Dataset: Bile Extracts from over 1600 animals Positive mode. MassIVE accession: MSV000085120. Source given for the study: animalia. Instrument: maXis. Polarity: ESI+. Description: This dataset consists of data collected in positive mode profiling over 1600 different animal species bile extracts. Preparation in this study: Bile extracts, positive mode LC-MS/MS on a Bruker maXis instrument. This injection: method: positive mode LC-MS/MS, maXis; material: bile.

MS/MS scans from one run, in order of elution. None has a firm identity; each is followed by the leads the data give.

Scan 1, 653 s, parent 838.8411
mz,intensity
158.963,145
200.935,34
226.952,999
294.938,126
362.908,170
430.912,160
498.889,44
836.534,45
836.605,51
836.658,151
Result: Reads as salt cluster ion (C12H8O20F6Na11+). Estimated probability 0.89.

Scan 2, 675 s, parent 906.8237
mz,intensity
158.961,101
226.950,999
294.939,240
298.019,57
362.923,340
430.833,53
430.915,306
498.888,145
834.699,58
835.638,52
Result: Reads as salt cluster ion (C13H13O26Na14+). Estimated probability 0.90.

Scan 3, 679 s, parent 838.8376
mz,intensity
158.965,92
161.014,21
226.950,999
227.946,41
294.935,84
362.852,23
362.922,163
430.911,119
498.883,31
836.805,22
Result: Reads as salt cluster ion (C12H8O20F6Na11+). Estimated probability 0.89.

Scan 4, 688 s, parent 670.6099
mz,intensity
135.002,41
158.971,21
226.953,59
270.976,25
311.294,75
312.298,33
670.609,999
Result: Ion formula C42H81NNaO3+; adduct and structure open. Another ion of the same compound would help confirm this.

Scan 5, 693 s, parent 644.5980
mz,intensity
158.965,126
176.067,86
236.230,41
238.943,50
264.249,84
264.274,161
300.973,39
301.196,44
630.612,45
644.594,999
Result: Best ion formula, uncertain: C40H79NNaO3+. Another ion of the same compound would help confirm this.

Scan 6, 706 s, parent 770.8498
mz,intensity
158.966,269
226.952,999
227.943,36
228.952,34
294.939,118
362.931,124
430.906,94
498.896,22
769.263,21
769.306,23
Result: Reads as salt cluster ion (C11H7O18F6Na10+). Estimated probability 0.90.

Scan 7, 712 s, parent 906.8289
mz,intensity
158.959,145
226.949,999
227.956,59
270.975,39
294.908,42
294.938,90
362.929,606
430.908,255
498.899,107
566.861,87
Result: Reads as salt cluster ion (C13H13O26Na14+). Estimated probability 0.90.

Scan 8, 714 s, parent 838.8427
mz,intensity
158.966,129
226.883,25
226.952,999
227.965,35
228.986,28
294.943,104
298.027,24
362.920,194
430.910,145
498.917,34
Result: Reads as salt cluster ion (C12H8O20F6Na11+). Estimated probability 0.89.

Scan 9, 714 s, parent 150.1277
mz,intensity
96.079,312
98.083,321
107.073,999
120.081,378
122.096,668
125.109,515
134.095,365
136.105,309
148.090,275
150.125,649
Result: Neutral losses: C2H4 to 122.096. Fragments with one fitting formula: 122.096 C8H12N+, 120.081 C8H10N+.

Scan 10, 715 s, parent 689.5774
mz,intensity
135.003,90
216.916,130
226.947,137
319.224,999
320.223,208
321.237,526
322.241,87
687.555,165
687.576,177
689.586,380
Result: Probably CE 18:1;O, C45H78O3, as [M+Na]+. This scan alone may not settle the call. Estimated probability 0.73.
Annotated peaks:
  689.586: C45H78NaO3+ precursor
  321.237: C18H34NaO3+

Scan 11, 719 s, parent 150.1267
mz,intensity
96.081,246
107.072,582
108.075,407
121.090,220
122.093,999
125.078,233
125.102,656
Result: Ion formula C10H16N+; adduct and structure open. This scan alone may not settle the call. Much of the strong signal is not assigned to this ion.

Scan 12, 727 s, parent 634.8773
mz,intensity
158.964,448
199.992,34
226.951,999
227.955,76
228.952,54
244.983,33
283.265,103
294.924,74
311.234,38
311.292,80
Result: Likely inorganic or metal-containing ion. Estimated probability 0.80.

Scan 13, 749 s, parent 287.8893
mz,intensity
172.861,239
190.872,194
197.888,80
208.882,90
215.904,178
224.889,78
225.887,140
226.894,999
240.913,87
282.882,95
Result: Likely inorganic or metal-containing ion. Estimated probability 0.80.
